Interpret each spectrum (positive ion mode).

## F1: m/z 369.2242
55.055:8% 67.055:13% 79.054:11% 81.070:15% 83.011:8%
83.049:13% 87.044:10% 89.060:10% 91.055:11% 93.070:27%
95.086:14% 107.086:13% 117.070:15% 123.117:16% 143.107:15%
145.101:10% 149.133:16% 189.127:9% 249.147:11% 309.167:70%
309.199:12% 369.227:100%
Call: Low-mass fragments fit 149.133 C11H17+, 145.101 C11H13+, 143.107 C8H15O2+, 123.117 C9H15+, 117.070 C9H9+, 107.086 C8H11+, 95.086 C7H11+, 93.070 C7H9+, 91.055 C7H7+, 89.060 C4H9O2+, 87.044 C4H7O2+, 83.049 C5H7O+, 81.070 C6H9+, 79.054 C6H7+, 67.055 C5H7+, 55.055 C4H7+. Formula: undetermined. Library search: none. tR 4.9 min.

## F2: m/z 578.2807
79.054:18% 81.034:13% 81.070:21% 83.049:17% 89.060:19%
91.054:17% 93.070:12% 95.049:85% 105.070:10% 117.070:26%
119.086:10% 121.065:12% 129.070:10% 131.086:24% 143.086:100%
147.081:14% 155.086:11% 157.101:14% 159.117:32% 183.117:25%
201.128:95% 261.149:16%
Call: Likely formula C26H40O13 ([M+NH4]+, ion C26H44NO13+). tR 4.7 min.
Peaks: 79.054 C6H7+; 81.034 C5H5O+; 81.070 C6H9+; 83.049 C5H7O+; 89.060 C4H9O2+; 91.054 C7H7+; 93.070 C7H9+; 95.049 C6H7O+; 105.070 C8H9+; 117.070 C9H9+; 119.086 C9H11+; 121.065 C8H9O+; 129.070 C10H9+; 131.086 C10H11+; 143.086 C11H11+; 147.081 C10H11O+; 155.086 C12H11+; 157.101 C12H13+; 159.117 C12H15+; 183.117 C14H15+; 201.128 C14H17O+; 261.149 C16H21O3+

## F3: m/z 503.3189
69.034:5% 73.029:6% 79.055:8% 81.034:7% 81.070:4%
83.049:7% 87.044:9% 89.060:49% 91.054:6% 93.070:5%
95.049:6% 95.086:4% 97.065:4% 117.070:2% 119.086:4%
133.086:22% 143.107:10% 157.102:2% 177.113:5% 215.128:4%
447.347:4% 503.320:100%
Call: Low-mass fragments fit 119.086 C9H11+, 97.065 C6H9O+, 95.086 C7H11+, 95.049 C6H7O+, 93.070 C7H9+, 91.054 C7H7+, 89.060 C4H9O2+, 87.044 C4H7O2+, 83.049 C5H7O+, 81.070 C6H9+, 81.034 C5H5O+, 79.055 C6H7+, 73.029 C3H5O2+, 69.034 C4H5O+. Tentative formulas, best first: C26H47O9+ (score 0.11, explains 96%). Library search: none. tR 4.8 min.

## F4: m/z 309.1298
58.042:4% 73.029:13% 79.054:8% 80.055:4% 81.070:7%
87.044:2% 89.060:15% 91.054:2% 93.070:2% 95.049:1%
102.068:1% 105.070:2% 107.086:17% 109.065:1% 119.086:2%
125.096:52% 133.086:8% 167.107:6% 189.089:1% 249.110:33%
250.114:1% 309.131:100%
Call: Ion formula probably C14H22NaO6+. tR 4.8 min.
Candidates for C14H22O6 [M+Na]+, with the chance of each: CC(=O)OCC=CC(C)(COC(C)=O)C(C)OC(C)=O, p=23%; something else, p=77%
Peaks: 73.029 C3H5O2+; 79.054 C6H7+; 81.070 C6H9+; 89.060 C4H9O2+; 107.086 C8H11+; 119.086 C9H11+; 125.096 C8H13O+; 167.107 C10H15O2+; 249.110 C12H18NaO4+ (C2H4O2 lost); 309.131 C14H22NaO6+ (precursor)

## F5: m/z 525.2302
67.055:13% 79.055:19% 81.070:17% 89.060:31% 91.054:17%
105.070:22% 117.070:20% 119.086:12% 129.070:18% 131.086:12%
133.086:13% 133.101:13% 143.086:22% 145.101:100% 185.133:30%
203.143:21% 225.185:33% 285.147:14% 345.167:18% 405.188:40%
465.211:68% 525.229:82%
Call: Likely formula C24H38O11 ([M+Na]+, ion C24H38NaO11+). tR 4.9 min.
Peaks: 67.055 C5H7+; 79.055 C6H7+; 81.070 C6H9+; 89.060 C4H9O2+; 91.054 C7H7+; 105.070 C8H9+; 117.070 C9H9+; 119.086 C9H11+; 129.070 C10H9+; 131.086 C10H11+; 143.086 C11H11+; 145.101 C11H13+; 185.133 C14H17+; 203.143 C14H19O+; 225.185 C14H25O2+; 285.147 C16H22NaO3+; 345.167 C18H26NaO5+; 405.188 C20H30NaO7+; 465.211 C22H34NaO9+ (C2H4O2 lost); 525.229 C24H38NaO11+ (precursor)

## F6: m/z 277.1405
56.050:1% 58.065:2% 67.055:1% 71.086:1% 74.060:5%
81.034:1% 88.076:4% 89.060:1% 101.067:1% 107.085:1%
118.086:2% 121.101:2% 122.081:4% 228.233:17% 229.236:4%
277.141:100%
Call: Ion formula probably C14H22NaO4+. This scan alone may not settle the call. tR 4.8 min.

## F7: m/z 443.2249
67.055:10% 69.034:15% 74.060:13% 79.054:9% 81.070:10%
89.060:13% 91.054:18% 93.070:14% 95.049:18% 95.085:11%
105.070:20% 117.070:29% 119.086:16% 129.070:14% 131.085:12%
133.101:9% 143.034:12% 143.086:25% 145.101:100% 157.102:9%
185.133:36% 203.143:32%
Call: Likely formula C22H34O9 ([M+H]+, ion C22H35O9+). tR 4.9 min.
Peaks: 67.055 C5H7+; 69.034 C4H5O+; 79.054 C6H7+; 81.070 C6H9+; 89.060 C4H9O2+; 91.054 C7H7+; 93.070 C7H9+; 95.049 C6H7O+; 95.085 C7H11+; 105.070 C8H9+; 117.070 C9H9+; 119.086 C9H11+; 129.070 C10H9+; 131.085 C10H11+; 143.034 C6H7O4+; 143.086 C11H11+; 145.101 C11H13+; 157.102 C12H13+; 185.133 C14H17+; 203.143 C14H19O+

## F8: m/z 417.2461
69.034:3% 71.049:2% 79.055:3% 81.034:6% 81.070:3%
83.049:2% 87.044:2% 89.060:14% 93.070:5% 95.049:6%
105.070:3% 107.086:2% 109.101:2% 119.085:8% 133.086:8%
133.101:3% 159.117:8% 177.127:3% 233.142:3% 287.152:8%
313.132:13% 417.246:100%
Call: Low-mass fragments fit 159.117 C12H15+, 119.085 C9H11+, 109.101 C8H13+, 107.086 C8H11+, 105.070 C8H9+, 95.049 C6H7O+, 93.070 C7H9+, 89.060 C4H9O2+, 87.044 C4H7O2+, 83.049 C5H7O+, 81.070 C6H9+, 81.034 C5H5O+, 79.055 C6H7+, 71.049 C4H7O+, 69.034 C4H5O+. Formula: undetermined. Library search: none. tR 4.8 min.

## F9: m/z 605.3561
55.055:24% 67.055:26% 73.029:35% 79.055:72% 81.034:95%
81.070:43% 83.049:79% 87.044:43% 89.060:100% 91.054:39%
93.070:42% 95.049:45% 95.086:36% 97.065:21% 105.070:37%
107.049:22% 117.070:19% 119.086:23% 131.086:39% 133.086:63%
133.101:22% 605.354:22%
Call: Low-mass fragments fit 131.086 C10H11+, 119.086 C9H11+, 117.070 C9H9+, 107.049 C7H7O+, 105.070 C8H9+, 97.065 C6H9O+, 95.086 C7H11+, 95.049 C6H7O+, 93.070 C7H9+, 91.054 C7H7+, 89.060 C4H9O2+, 87.044 C4H7O2+, 83.049 C5H7O+, 81.070 C6H9+, 81.034 C5H5O+, 79.055 C6H7+, 73.029 C3H5O2+, 67.055 C5H7+, 55.055 C4H7+. Formula: undetermined. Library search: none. tR 4.9 min.

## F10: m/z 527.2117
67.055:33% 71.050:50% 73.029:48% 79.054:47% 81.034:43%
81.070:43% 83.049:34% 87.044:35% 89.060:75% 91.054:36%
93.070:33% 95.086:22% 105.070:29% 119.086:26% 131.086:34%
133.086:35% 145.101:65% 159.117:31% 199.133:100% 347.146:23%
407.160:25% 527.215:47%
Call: Tentative formulas, best first: C25H35O12+ (score 0.88, explains 92%). If right, neutral C25H34O12, [M+H]+. Under C25H35O12+: peaks explained: 199.133 C11H19O3+, 159.117 C12H15+, 145.101 C11H13+, 131.086 C10H11+, 119.086 C9H11+, 105.070 C8H9+, 95.086 C7H11+, 93.070 C7H9+, 91.054 C7H7+, 89.060 C4H9O2+, 87.044 C4H7O2+, 83.049 C5H7O+, 81.070 C6H9+, 81.034 C5H5O+, 79.054 C6H7+, 73.029 C3H5O2+, 71.050 C4H7O+, 67.055 C5H7+. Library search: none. tR 4.7 min.

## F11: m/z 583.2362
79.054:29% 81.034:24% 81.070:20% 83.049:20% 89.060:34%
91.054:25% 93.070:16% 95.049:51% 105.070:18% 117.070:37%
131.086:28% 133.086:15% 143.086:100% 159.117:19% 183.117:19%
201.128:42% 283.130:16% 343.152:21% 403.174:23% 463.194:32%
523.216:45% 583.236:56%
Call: Ion formula probably C26H40NaO13+. tR 4.8 min.
Peaks: 79.054 C6H7+; 81.034 C5H5O+; 81.070 C6H9+; 83.049 C5H7O+; 89.060 C4H9O2+; 91.054 C7H7+; 93.070 C7H9+; 95.049 C6H7O+; 105.070 C8H9+; 117.070 C9H9+; 131.086 C10H11+; 143.086 C11H11+; 159.117 C12H15+; 183.117 C14H15+; 201.128 C14H17O+; 283.130 C16H20NaO3+; 343.152 C18H24NaO5+; 403.174 C20H28NaO7+; 463.194 C22H32NaO9+; 523.216 C24H36NaO11+ (C2H4O2 lost); 583.236 C26H40NaO13+ (precursor)

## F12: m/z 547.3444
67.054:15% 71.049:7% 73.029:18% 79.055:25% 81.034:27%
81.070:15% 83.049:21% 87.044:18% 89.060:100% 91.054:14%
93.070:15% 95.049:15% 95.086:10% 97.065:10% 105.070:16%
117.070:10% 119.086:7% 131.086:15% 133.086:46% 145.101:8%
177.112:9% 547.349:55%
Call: Ion formula probably C26H52NaO10+. This ion alone may not settle the call. tR 4.9 min.
Peaks: 67.054 C5H7+; 71.049 C4H7O+; 73.029 C3H5O2+; 79.055 C6H7+; 81.034 C5H5O+; 81.070 C6H9+; 83.049 C5H7O+; 87.044 C4H7O2+; 89.060 C4H9O2+; 91.054 C7H7+; 93.070 C7H9+; 95.049 C6H7O+; 95.086 C7H11+; 97.065 C6H9O+; 105.070 C8H9+; 117.070 C9H9+; 119.086 C9H11+; 131.086 C10H11+; 145.101 C11H13+; 547.349 C26H52NaO10+ (precursor)

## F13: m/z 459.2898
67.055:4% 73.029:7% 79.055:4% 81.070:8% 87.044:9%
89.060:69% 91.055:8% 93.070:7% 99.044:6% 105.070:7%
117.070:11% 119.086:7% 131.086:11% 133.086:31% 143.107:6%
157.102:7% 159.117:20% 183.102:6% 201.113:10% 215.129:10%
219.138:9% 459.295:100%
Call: Low-mass fragments fit 159.117 C12H15+, 157.102 C12H13+, 143.107 C8H15O2+, 131.086 C10H11+, 119.086 C9H11+, 117.070 C9H9+, 105.070 C8H9+, 99.044 C5H7O2+, 93.070 C7H9+, 91.055 C7H7+, 89.060 C4H9O2+, 87.044 C4H7O2+, 81.070 C6H9+, 79.055 C6H7+, 73.029 C3H5O2+, 67.055 C5H7+. Formula: undetermined. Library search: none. tR 4.8 min.

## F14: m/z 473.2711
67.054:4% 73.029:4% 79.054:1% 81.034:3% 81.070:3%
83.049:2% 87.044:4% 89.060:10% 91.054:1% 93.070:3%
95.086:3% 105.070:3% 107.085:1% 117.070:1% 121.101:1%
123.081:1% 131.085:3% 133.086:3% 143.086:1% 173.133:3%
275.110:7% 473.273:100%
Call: Ion formula probably C22H42NaO9+. This ion alone may not settle the call. tR 4.9 min.
Peaks: 67.054 C5H7+; 73.029 C3H5O2+; 79.054 C6H7+; 81.034 C5H5O+; 81.070 C6H9+; 83.049 C5H7O+; 87.044 C4H7O2+; 89.060 C4H9O2+; 91.054 C7H7+; 93.070 C7H9+; 95.086 C7H11+; 105.070 C8H9+; 107.085 C8H11+; 117.070 C9H9+; 121.101 C9H13+; 123.081 C8H11O+; 131.085 C10H11+; 143.086 C11H11+; 173.133 C13H17+; 275.110 C10H20NaO7+; 473.273 C22H42NaO9+ (precursor)

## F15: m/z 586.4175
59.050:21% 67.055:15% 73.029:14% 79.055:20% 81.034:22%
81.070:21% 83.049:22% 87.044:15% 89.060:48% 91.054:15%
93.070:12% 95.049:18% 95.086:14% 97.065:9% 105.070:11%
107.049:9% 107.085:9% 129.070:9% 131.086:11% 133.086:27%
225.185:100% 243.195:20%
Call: Likely formula C28H56O11 ([M+NH4]+, ion C28H60NO11+). This scan alone may not settle the call. tR 4.9 min.
Peaks: 59.050 C3H7O+; 67.055 C5H7+; 73.029 C3H5O2+; 79.055 C6H7+; 81.034 C5H5O+; 81.070 C6H9+; 83.049 C5H7O+; 87.044 C4H7O2+; 89.060 C4H9O2+; 91.054 C7H7+; 93.070 C7H9+; 95.049 C6H7O+; 95.086 C7H11+; 97.065 C6H9O+; 105.070 C8H9+; 107.049 C7H7O+; 107.085 C8H11+; 129.070 C10H9+; 131.086 C10H11+; 225.185 C14H25O2+; 243.195 C14H27O3+

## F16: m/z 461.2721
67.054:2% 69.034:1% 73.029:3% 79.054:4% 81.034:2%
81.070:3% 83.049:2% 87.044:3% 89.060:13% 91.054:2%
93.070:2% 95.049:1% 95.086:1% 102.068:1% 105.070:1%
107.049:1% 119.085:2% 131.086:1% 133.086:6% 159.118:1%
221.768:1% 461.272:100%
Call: Likely formula C21H42O9 ([M+Na]+, ion C21H42NaO9+). This ion alone may not settle the call. tR 4.8 min.
Peaks: 67.054 C5H7+; 69.034 C4H5O+; 73.029 C3H5O2+; 79.054 C6H7+; 81.034 C5H5O+; 81.070 C6H9+; 83.049 C5H7O+; 87.044 C4H7O2+; 89.060 C4H9O2+; 91.054 C7H7+; 93.070 C7H9+; 95.049 C6H7O+; 95.086 C7H11+; 105.070 C8H9+; 107.049 C7H7O+; 119.085 C9H11+; 131.086 C10H11+; 159.118 C12H15+; 461.272 C21H42NaO9+ (precursor)

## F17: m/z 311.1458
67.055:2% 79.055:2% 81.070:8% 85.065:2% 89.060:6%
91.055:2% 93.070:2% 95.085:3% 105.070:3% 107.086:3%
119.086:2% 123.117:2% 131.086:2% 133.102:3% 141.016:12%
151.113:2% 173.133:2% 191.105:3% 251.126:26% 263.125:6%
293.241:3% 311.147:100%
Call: Ion formula probably C14H24NaO6+. tR 4.8 min.
Peaks: 67.055 C5H7+; 79.055 C6H7+; 81.070 C6H9+; 85.065 C5H9O+; 89.060 C4H9O2+; 91.055 C7H7+; 93.070 C7H9+; 95.085 C7H11+; 105.070 C8H9+; 107.086 C8H11+; 119.086 C9H11+; 123.117 C9H15+; 131.086 C10H11+; 141.016 C4H6NaO4+; 151.113 C10H15O+; 173.133 C13H17+; 191.105 C10H16NaO2+; 251.126 C12H20NaO4+ (C2H4O2 lost); 263.125 C13H20NaO4+ (CH4O2 lost); 311.147 C14H24NaO6+ (precursor)

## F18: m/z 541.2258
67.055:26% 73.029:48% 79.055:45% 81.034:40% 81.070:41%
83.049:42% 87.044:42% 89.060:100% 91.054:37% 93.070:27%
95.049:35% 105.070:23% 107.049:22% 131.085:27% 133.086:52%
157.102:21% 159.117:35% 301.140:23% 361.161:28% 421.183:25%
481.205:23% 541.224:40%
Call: Losses from the precursor: C2H4O2 to 481.205. Low-mass fragments fit 159.117 C12H15+, 157.102 C12H13+, 131.085 C10H11+, 107.049 C7H7O+, 105.070 C8H9+, 95.049 C6H7O+, 93.070 C7H9+, 91.054 C7H7+, 89.060 C4H9O2+, 87.044 C4H7O2+, 83.049 C5H7O+, 81.070 C6H9+, 81.034 C5H5O+, 79.055 C6H7+, 73.029 C3H5O2+, 67.055 C5H7+. Tentative formulas, best first: C21H37N2O14+ (score 0.22, explains 100%). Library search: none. tR 4.8 min.

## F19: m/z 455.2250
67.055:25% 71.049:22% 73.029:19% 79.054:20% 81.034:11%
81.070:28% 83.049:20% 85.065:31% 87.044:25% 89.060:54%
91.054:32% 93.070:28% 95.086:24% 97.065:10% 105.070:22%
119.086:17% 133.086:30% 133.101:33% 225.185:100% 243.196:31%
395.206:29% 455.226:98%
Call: Likely formula C21H36O9 ([M+Na]+, ion C21H36NaO9+). This scan alone may not settle the call. tR 4.8 min.
Peaks: 67.055 C5H7+; 71.049 C4H7O+; 73.029 C3H5O2+; 79.054 C6H7+; 81.034 C5H5O+; 81.070 C6H9+; 83.049 C5H7O+; 85.065 C5H9O+; 87.044 C4H7O2+; 89.060 C4H9O2+; 91.054 C7H7+; 93.070 C7H9+; 95.086 C7H11+; 97.065 C6H9O+; 105.070 C8H9+; 119.086 C9H11+; 225.185 C14H25O2+; 243.196 C14H27O3+; 455.226 C21H36NaO9+ (precursor)

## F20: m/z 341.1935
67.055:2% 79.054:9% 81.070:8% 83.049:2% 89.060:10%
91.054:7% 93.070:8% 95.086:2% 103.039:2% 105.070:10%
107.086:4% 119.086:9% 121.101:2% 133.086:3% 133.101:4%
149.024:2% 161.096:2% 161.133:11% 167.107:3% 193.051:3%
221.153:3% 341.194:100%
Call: Low-mass fragments fit 161.133 C12H17+, 121.101 C9H13+, 119.086 C9H11+, 107.086 C8H11+, 105.070 C8H9+, 103.039 C4H7O3+, 95.086 C7H11+, 93.070 C7H9+, 91.054 C7H7+, 89.060 C4H9O2+, 83.049 C5H7O+, 81.070 C6H9+, 79.054 C6H7+, 67.055 C5H7+. Formula: undetermined. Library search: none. tR 4.7 min.

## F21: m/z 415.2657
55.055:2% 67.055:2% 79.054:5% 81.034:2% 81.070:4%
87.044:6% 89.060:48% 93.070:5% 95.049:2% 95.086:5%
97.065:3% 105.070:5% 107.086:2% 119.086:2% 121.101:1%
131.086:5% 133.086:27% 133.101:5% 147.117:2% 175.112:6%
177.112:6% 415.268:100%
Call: Low-mass fragments fit 131.086 C10H11+, 105.070 C8H9+, 97.065 C6H9O+, 95.086 C7H11+, 93.070 C7H9+, 89.060 C4H9O2+, 87.044 C4H7O2+, 81.070 C6H9+, 79.054 C6H7+. Formula: undetermined. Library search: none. tR 4.8 min.

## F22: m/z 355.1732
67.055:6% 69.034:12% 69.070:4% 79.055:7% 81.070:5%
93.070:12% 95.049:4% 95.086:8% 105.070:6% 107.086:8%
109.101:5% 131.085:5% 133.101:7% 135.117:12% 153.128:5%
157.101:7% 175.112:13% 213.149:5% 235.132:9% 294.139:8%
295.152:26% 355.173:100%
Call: Ion formula probably C16H28NaO7+. tR 4.7 min.
Peaks: 67.055 C5H7+; 69.034 C4H5O+; 69.070 C5H9+; 79.055 C6H7+; 81.070 C6H9+; 93.070 C7H9+; 95.049 C6H7O+; 95.086 C7H11+; 105.070 C8H9+; 107.086 C8H11+; 109.101 C8H13+; 131.085 C10H11+; 135.117 C10H15+; 153.128 C10H17O+; 157.101 C12H13+; 175.112 C12H15O+; 213.149 C12H21O3+; 235.132 C12H20NaO3+; 295.152 C14H24NaO5+ (C2H4O2 lost); 355.173 C16H28NaO7+ (precursor)

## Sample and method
Mass spectrometer: Q Exactive
Method: C18 RP-UHPLC Q Exactive positive
Run type: blank
Data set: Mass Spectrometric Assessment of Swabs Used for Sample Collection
Tags: Swab, metabolomics, GNPS, feces
